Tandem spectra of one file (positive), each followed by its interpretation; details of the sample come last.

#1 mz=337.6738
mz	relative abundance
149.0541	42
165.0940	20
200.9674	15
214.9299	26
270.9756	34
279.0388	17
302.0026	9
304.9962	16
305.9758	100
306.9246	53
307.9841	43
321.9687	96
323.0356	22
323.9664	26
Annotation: Reads as inorganic or metal-containing ion. Estimated probability 0.65. Elutes at 417 s.

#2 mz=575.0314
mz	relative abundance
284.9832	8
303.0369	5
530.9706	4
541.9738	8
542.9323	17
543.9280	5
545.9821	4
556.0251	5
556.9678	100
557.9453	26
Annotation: Reads as inorganic or metal-containing ion. Estimated probability 0.65. Elutes at 546 s.

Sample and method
Source: Fungi
Instrument: amaZon X
Preparation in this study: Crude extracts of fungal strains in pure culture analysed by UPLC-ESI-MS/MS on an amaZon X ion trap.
Material: crude extract of pure fungal culture
Method: UPLC-ESI-MS/MS, amaZon X
Setting: root endosphere isolate
Project: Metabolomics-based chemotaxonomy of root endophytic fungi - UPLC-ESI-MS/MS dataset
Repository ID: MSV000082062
